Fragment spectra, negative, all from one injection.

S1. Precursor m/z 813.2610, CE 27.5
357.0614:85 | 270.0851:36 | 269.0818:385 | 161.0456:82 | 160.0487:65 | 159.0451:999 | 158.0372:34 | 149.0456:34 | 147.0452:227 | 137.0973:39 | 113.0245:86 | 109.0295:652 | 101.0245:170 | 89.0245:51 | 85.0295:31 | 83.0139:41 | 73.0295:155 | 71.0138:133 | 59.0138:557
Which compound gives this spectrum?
By mass alone: 113.0245 C5H5O3-, 109.0295 C6H5O2-, 101.0245 C4H5O3-, 89.0245 C3H5O3-, 73.0295 C3H5O2-, 71.0138 C3H3O2-, 59.0138 C2H3O2-. No formula scored well. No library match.

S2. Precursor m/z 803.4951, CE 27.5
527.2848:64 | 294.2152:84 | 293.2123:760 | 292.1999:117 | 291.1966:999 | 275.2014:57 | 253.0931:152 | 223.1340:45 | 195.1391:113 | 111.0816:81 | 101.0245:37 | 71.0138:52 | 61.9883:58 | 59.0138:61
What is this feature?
Best ion formula, uncertain: C45H71O12-. (p = 0.68).
Assigned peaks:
- 59.0138 C2H3O2-
- 71.0138 C3H3O2-
- 111.0816 C7H11O-
- 195.1391 C12H19O2-
- 223.1340 C13H19O3-
- 253.0931 C9H17O8-
- 275.2014 C18H27O2-
- 291.1966 C18H27O3-
- 293.2123 C18H29O3-

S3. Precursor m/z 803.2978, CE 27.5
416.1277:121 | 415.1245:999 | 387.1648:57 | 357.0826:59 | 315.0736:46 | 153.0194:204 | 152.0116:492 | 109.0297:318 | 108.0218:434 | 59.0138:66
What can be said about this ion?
Best ion formula, uncertain: C36H51O20-. (p = 0.59).
Assigned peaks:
- 59.0138 C2H3O2-
- 108.0218 C6H4O2-•
- 109.0297 C6H5O2-
- 152.0116 C7H4O4-•
- 153.0194 C7H5O4-
- 315.0736 C13H15O9-
- 357.0826 C15H17O10-
- 415.1245 C18H23O11-

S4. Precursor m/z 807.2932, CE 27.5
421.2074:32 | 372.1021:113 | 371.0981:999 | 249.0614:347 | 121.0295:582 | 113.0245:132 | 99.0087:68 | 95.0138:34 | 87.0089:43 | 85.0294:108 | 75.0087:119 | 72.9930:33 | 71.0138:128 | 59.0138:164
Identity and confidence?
By mass alone: 113.0245 C5H5O3-, 99.0087 C4H3O3-, 85.0294 C4H5O2-, 75.0087 C2H3O3-, 71.0138 C3H3O2-, 59.0138 C2H3O2-. No formula scored well. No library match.

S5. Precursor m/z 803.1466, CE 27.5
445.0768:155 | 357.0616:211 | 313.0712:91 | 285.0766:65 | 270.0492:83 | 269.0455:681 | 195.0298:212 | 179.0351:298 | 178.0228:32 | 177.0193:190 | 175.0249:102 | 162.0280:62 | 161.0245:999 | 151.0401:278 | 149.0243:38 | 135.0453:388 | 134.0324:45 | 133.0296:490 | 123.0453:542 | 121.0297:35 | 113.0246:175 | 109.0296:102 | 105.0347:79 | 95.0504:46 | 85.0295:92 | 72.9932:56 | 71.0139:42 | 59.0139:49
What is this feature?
Best ion formula, uncertain: C39H31O19-. (p = 0.65).
Assigned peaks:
- 59.0139 C2H3O2-
- 71.0139 C3H3O2-
- 72.9932 C2HO3-
- 85.0295 C4H5O2-
- 95.0504 C6H7O-
- 105.0347 C7H5O-
- 109.0296 C6H5O2-
- 113.0246 C5H5O3-
- 123.0453 C7H7O2-
- 133.0296 C8H5O2-
- 135.0453 C8H7O2-
- 151.0401 C8H7O3-
- 161.0245 C9H5O3-
- 175.0249 C6H7O6-
- 177.0193 C9H5O4-
- 179.0351 C9H7O4-
- 195.0298 C9H7O5-
- 269.0455 C15H9O5-
- 285.0766 C16H13O5-
- 357.0616 C18H13O8-

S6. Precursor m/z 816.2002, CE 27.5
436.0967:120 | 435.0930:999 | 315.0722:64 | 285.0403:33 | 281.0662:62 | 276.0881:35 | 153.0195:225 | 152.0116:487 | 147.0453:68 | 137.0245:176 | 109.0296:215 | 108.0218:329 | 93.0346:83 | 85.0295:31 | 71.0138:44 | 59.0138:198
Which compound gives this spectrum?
By mass alone: 109.0296 C6H5O2-, 93.0346 C6H5O-, 59.0138 C2H3O2-. No formula scored well. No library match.

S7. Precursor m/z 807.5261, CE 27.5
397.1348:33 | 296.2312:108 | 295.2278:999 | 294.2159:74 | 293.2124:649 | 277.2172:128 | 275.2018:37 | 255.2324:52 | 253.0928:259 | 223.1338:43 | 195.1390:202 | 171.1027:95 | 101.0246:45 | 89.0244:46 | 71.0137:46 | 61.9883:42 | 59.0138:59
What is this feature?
By mass alone: 171.1027 C9H15O3-, 59.0138 C2H3O2-. No formula scored well. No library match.

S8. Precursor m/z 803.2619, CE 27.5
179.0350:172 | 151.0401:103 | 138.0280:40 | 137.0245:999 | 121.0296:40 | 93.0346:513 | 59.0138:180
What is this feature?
Best ion formula, uncertain: C35H47O21-. (p = 0.87).
Assigned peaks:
- 59.0138 C2H3O2-
- 93.0346 C6H5O-
- 121.0296 C7H5O2-
- 137.0245 C7H5O3-
- 151.0401 C8H7O3-
- 179.0350 C9H7O4-

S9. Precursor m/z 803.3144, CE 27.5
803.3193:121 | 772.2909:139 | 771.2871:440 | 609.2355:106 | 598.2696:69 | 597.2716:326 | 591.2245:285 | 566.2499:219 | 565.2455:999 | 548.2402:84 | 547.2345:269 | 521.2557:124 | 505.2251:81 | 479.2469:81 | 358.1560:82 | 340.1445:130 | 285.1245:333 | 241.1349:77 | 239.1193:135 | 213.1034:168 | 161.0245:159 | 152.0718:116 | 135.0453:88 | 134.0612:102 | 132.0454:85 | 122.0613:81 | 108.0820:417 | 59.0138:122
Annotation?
By mass alone: 152.0718 C8H10NO2-, 134.0612 C8H8NO-, 132.0454 C8H6NO-, 122.0613 C7H8NO-, 108.0820 C7H10N-, 59.0138 C2H3O2-. No formula scored well. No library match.

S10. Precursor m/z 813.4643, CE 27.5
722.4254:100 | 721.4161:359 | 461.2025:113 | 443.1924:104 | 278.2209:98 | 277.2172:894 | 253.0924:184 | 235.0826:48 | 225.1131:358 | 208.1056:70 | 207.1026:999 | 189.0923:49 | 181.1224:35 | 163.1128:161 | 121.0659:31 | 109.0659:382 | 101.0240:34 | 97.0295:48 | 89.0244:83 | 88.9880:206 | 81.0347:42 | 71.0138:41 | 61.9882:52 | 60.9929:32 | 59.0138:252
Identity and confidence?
By mass alone: 163.1128 C11H15O-, 109.0659 C7H9O-, 89.0244 C3H5O3-, 59.0138 C2H3O2-. No formula scored well. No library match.

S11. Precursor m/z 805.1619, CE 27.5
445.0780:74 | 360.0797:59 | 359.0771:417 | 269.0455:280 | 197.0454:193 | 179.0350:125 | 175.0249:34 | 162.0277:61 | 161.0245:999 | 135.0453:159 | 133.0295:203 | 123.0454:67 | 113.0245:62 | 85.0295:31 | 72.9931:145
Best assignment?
Best ion formula, uncertain: C39H33O19-. (p = 0.79).
Assigned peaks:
- 72.9931 C2HO3-
- 113.0245 C5H5O3-
- 123.0454 C7H7O2-
- 133.0295 C8H5O2-
- 135.0453 C8H7O2-
- 161.0245 C9H5O3-
- 179.0350 C9H7O4-
- 197.0454 C9H9O5-
- 269.0455 C15H9O5-
- 359.0771 C18H15O8-
- 445.0780 C21H17O11-

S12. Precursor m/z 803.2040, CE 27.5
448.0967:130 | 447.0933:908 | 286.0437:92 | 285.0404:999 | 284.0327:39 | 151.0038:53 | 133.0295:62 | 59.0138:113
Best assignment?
Best ion formula, uncertain: C37H39O20-. (p = 0.65).
Assigned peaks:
- 59.0138 C2H3O2-
- 133.0295 C8H5O2-
- 285.0404 C15H9O6-
- 447.0933 C21H19O11-

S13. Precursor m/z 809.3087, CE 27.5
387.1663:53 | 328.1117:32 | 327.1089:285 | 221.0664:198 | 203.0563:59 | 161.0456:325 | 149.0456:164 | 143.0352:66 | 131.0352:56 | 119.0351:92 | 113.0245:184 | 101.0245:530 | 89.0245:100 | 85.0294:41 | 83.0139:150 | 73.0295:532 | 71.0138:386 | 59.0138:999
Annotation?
Best ion formula, uncertain: C35H53O21-. (p = 0.82).
Assigned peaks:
- 59.0138 C2H3O2-
- 71.0138 C3H3O2-
- 73.0295 C3H5O2-
- 83.0139 C4H3O2-
- 85.0294 C4H5O2-
- 89.0245 C3H5O3-
- 101.0245 C4H5O3-
- 113.0245 C5H5O3-
- 119.0351 C4H7O4-
- 131.0352 C5H7O4-
- 143.0352 C6H7O4-
- 149.0456 C5H9O5-
- 161.0456 C6H9O5-
- 203.0563 C8H11O6-
- 221.0664 C8H13O7-
- 327.1089 C15H19O8-
- 387.1663 C18H27O9-

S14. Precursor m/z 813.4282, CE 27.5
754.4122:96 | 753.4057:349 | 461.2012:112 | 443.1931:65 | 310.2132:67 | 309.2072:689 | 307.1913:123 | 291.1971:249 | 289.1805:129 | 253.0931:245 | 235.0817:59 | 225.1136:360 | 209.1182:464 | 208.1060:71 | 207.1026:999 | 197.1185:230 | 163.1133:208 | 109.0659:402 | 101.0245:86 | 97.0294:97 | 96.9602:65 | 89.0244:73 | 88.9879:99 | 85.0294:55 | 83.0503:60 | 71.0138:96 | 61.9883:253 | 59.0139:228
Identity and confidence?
Best ion formula, uncertain: C41H65O16-. (p = 0.59).
Assigned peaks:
- 59.0139 C2H3O2-
- 71.0138 C3H3O2-
- 83.0503 C5H7O-
- 85.0294 C4H5O2-
- 88.9879 C2HO4-
- 89.0244 C3H5O3-
- 97.0294 C5H5O2-
- 101.0245 C4H5O3-
- 109.0659 C7H9O-
- 163.1133 C11H15O-
- 197.1185 C11H17O3-
- 207.1026 C12H15O3-
- 209.1182 C12H17O3-
- 225.1136 C12H17O4-
- 253.0931 C9H17O8-
- 291.1971 C18H27O3-
- 307.1913 C18H27O4-
- 309.2072 C18H29O4-
- 443.1931 C21H31O10-

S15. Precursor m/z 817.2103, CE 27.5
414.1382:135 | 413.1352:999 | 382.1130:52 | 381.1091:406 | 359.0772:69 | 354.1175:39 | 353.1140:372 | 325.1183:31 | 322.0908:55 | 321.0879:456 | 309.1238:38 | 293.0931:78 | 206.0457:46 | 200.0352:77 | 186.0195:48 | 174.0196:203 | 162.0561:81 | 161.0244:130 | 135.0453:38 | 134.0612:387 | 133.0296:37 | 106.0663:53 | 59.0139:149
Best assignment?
By mass alone: 134.0612 C8H8NO-, 106.0663 C7H8N-, 59.0139 C2H3O2-. No formula scored well. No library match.

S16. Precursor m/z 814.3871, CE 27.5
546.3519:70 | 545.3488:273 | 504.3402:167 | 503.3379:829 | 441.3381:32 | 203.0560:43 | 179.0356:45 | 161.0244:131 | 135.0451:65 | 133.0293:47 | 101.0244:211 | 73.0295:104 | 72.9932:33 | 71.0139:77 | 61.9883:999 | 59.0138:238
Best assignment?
By mass alone: 101.0244 C4H5O3-, 73.0295 C3H5O2-, 71.0139 C3H3O2-, 59.0138 C2H3O2-. No formula scored well. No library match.

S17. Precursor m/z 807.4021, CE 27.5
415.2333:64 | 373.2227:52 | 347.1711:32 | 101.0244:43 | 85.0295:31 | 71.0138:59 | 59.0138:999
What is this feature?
Best ion formula, uncertain: C38H63O18-. (p = 0.76).
Assigned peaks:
- 59.0138 C2H3O2-
- 71.0138 C3H3O2-
- 101.0244 C4H5O3-

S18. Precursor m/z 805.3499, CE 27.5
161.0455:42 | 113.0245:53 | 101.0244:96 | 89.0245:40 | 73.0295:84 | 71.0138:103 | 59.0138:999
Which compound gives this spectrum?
Best ion formula, uncertain: C37H57O19-. (p = 0.51).
Assigned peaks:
- 59.0138 C2H3O2-
- 71.0138 C3H3O2-
- 73.0295 C3H5O2-
- 89.0245 C3H5O3-
- 101.0244 C4H5O3-
- 113.0245 C5H5O3-
- 161.0455 C6H9O5-

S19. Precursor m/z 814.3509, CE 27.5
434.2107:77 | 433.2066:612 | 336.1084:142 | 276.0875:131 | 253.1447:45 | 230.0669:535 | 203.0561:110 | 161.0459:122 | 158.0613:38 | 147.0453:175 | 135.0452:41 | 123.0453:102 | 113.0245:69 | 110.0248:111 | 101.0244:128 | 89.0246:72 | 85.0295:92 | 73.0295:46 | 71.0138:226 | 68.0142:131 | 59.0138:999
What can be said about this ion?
By mass alone: 161.0459 C6H9O5-, 123.0453 C7H7O2-, 113.0245 C5H5O3-, 110.0248 C5H4NO2-, 101.0244 C4H5O3-, 89.0246 C3H5O3-, 85.0295 C4H5O2-, 71.0138 C3H3O2-, 68.0142 C3H2NO-, 59.0138 C2H3O2-. No formula scored well. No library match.

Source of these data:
Source given for the study: Perilla frutescens
MS platform: Q Exactive
Project: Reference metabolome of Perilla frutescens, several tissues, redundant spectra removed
